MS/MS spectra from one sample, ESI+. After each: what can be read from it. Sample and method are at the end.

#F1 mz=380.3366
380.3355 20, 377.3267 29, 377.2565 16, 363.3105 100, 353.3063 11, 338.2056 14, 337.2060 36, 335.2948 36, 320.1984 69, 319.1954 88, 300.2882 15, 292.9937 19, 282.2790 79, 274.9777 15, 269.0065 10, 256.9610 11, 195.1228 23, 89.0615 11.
Ion formula probably C20H46NO5+. Much of the strong signal is not assigned to this ion. tR 1.9 min.

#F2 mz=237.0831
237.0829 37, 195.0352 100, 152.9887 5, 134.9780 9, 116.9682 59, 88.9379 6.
Reads as calcium adduct ion (CaC8H21O3S+). Estimated probability 0.93. tR 2.2 min.

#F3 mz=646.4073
646.4064 100 = precursor, 622.4023 30, 580.3605 32 = C28H55NO9P+, 510.3570 8, 184.0732 41 = C5H15NO4P+.
Tentatively the lipid PS O-27:3 (C33H60NO9P, [M+H]+). A better scan would help confirm this. Estimated probability 0.65. tR 2.0 min.

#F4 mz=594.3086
594.3065 50 = precursor, 554.3911 6, 534.2869 5 = C27H45NNaO6S+, 496.3403 100 = C29H47NNaO4+, 478.3287 10, 184.0728 24 = C10H11NNaO+.
Ion formula probably C29H49NNaO8S+. Estimated probability 0.50. tR 1.6 min.

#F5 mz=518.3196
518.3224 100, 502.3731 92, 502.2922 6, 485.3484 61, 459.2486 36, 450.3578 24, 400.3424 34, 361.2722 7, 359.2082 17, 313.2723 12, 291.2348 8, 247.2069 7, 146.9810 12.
The ion is C24H50NNaO7P+. tR 1.5 min.

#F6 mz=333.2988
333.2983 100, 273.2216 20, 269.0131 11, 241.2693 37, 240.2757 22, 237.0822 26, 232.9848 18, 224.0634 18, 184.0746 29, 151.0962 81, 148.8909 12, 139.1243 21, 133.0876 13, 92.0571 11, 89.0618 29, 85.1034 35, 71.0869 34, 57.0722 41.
No confident formula. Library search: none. tR 1.8 min.

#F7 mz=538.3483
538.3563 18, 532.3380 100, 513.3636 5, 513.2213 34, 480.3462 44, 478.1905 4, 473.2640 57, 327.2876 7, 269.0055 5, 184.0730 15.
Ion formula probably C26H53NO8P+. Much of the strong signal is not assigned to this ion. tR 1.9 min.

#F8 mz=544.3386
544.3375 100 = precursor, 530.3587 2, 530.3206 11 = C25H50NNaO7P+, 530.2833 2, 510.3572 29, 485.2649 40 = C23H43NaO7P+, 389.3056 13 = C25H41O3+, 339.2877 3 = C19H40NaO3+, 184.0732 3, 146.9812 2 = C2H5NaO4P+, 104.1079 2 = C5H14NO+.
Likely the lipid LPC 18:1 (C26H52NO7P, [M+Na]+). This ion alone may not settle the call. Estimated probability 0.71. tR 1.9 min.

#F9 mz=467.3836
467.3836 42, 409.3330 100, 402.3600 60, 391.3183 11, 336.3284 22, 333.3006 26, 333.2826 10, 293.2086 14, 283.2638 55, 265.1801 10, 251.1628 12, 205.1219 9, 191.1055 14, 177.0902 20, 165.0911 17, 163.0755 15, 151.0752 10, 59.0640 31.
Candidate ion formulas, none certain: C27H51N2O4+ (62% of fragment height). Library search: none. tR 2.0 min.

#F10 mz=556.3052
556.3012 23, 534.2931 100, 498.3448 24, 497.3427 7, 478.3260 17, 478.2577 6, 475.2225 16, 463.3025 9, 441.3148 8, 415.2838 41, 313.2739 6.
Ion formula probably C28H47NO8P+. A better scan would help confirm this. Much of the strong signal is not assigned to this ion. tR 1.6 min.

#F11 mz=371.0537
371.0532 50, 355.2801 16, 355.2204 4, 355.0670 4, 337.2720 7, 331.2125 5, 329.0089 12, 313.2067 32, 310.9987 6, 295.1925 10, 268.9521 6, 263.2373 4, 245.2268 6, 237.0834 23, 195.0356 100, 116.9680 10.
Ion formula probably C22H11O6+. Possibly formed in the source. Much of the strong signal is not assigned to this ion. tR 2.2 min.

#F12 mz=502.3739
502.3723 100 = precursor, 485.3454 55 = C27H49O7+, 450.3578 56, 400.3423 91 = C23H46NO4+, 361.2745 6, 359.2047 20, 341.2693 5 = C20H37O4+, 291.2327 12, 247.2057 8 = C17H27O+, 209.1163 4, 165.0907 7 = C10H13O2+.
Ion formula probably C27H52NO7+. A better scan would help confirm this. Estimated probability 0.86. tR 1.5 min.

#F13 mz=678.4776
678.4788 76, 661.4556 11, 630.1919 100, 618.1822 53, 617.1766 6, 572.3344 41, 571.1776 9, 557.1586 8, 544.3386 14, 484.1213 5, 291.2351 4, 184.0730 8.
Ion formula probably C35H68NO11+. A better scan would help confirm this. Much of the strong signal is not assigned to this ion. tR 1.4 min.

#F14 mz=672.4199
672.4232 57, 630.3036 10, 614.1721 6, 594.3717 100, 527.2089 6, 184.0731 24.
Candidate ion formulas, none certain: C33H64NNaO9P+ (69% of fragment height). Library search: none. tR 2.0 min.

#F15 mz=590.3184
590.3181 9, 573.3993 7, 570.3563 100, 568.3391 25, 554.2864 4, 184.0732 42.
Ion formula probably C30H50NNaO7P+. This ion alone may not settle the call. Much of the strong signal is not assigned to this ion. tR 1.3 min.

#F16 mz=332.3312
332.3321 100 = precursor, 315.2791 1, 297.2676 1, 291.1690 1, 274.0178 2, 269.2230 1, 263.0817 1, 240.2721 1, 223.0585 1, 214.2515 1, 212.2373 11 = C14H30N+, 149.0588 3, 142.0852 1, 138.0975 1, 119.0855 11 = C9H11+, 91.0556 2, 58.0699 2.
[M]+ of C23H42N; a weak lead is Benzyl-dimethyl-tetradecylammonium, CCCCCCCCCCCCCC[N+](C)(C)Cc1ccccc1 or something close to it. Likely class: Benzene and substituted derivatives. A better scan would help confirm this. Estimated probability 0.54. tR 1.4 min.
Ranked candidates for C23H42N [M]+: Benzyl-dimethyl-tetradecylammonium, CCCCCCCCCCCCCC[N+](C)(C)Cc1ccccc1: 14%; dodecyl-[(3-ethylphenyl)methyl]-dimethylazanium, CCCCCCCCCCCC[N+](C)(C)Cc1cccc(CC)c1: 6%; dodecyl-[(4-ethylphenyl)methyl]-dimethylazanium, CCCCCCCCCCCC[N+](C)(C)Cc1ccc(CC)cc1: 3%; none of these: 77%

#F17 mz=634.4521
634.4520 53 = precursor, 617.4247 10 = C33H61O10+, 520.3398 100 = C30H48O7+•, 502.3303 10 = C30H46O6+•, 184.0733 20 = C9H12O4+•.
Tentatively Nonoxynol-9, CCCCCCCCCc1ccc(OCCOCCOCCOCCOCCOCCOCCOCCOCCO)cc1 (C33H60O10, [M+NH4]+). A better scan would help confirm this. Estimated probability 0.65. tR 1.4 min.
Ranked candidates for C33H60O10 [M+NH4]+: Nonoxynol-9, CCCCCCCCCc1ccc(OCCOCCOCCOCCOCCOCCOCCOCCOCCO)cc1: 65%; CCC(C)CCC(CC)c1ccc(OCCOCCOCCOCCOCCOCCOCCOCCOCCO)cc1: 5%; CCC(C)CC(C)(CC)c1ccc(OCCOCCOCCOCCOCCOCCOCCOCCOCCO)cc1: 4%; CCCCCCC(C)(C)c1ccc(OCCOCCOCCOCCOCCOCCOCCOCCOCCO)cc1: 3%; none of these: 23%

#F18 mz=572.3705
572.3693 100 = precursor, 554.3599 3 = C30H53NO6P+, 195.0349 4, 184.0725 54 = C9H12O4+•.
Ion formula probably C30H55NO7P+. Likely class: Glycerophospholipids. Estimated probability 0.65. tR 1.7 min.

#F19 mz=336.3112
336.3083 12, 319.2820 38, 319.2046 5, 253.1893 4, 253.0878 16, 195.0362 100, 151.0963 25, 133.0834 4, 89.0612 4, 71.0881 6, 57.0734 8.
Ion formula probably C18H42NO4+. A better scan would help confirm this. Much of the strong signal is not assigned to this ion. tR 1.6 min.

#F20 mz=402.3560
402.3589 100 = precursor, 350.3279 16, 336.3268 43 = C22H42NO+, 333.3011 75 = C19H41O4+, 319.2939 37, 301.2879 14 = C22H37+, 283.2636 99 = C18H35O2+, 275.0107 4, 253.0960 4, 195.0362 18, 151.0974 12 = C6H15O4+.
Ion formula probably C23H48NO4+. Estimated probability 0.79. tR 2.0 min.

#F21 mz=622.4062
622.4097 54 = precursor, 580.3607 100 = C28H55NO9P+, 578.3810 5 = C29H57NO8P+, 510.3553 30 = C25H53NO7P+, 184.0735 58 = C5H15NO4P+.
Tentatively the lipid PC 23:1;O (C31H60NO9P, [M+H]+). Estimated probability 0.54. tR 2.0 min.

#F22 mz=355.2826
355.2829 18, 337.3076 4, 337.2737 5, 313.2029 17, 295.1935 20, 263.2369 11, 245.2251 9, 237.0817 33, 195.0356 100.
The ion is C21H39O4+. A better scan would help confirm this. Much of the strong signal is not assigned to this ion. tR 2.2 min.

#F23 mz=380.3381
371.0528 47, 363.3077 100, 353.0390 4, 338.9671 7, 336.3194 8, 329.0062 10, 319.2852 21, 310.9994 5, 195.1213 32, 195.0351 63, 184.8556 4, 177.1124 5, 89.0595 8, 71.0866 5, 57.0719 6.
Ion formula probably C20H46NO5+. A better scan would help confirm this. tR 1.6 min.

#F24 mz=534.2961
534.2936 100 = precursor, 478.3289 23 = C24H49NO6P+, 478.2899 2, 478.2667 2, 475.2607 1 = C22H45KO6P+, 475.2210 16 = C21H41KO7P+, 463.3025 14, 458.3482 7, 454.3035 4, 441.3242 11, 380.3335 1, 363.3076 6, 337.2829 2, 315.1788 5, 313.2769 6 = C22H35N+•, 180.9574 1, 162.9525 3, 104.1074 5 = C5H14NO+.
Tentatively the lipid LPC 16:0 (C24H50NO7P, [M+K]+). A better scan would help confirm this. Estimated probability 0.51. tR 1.6 min.

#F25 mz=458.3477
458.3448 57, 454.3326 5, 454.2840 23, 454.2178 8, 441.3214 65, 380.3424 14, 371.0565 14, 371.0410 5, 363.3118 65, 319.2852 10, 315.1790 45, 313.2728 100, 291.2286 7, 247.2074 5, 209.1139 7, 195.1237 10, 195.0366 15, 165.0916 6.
Losses from the precursor: NH3 to 441.3214. Candidate ion formulas, none certain: C25H48NO6+ (53% of fragment height). If right, neutral C25H44O6, [M+NH4]+. If C25H48NO6+: fragments: 441.3214 C25H45O6+, 363.3118 C20H43O5+, 319.2852 C18H39O4+, 315.1790 C16H27O6+, 313.2728 C19H37O3+, 195.1237 C8H19O5+, 165.0916 C10H13O2+. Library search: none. tR 1.6 min.

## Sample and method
Species: Rattus norvegicus
Preparation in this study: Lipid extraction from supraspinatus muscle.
Sample: material: supraspinatus muscle; setting: left shoulder; health: rotator cuff tear; time: 60 days after surgery
Project: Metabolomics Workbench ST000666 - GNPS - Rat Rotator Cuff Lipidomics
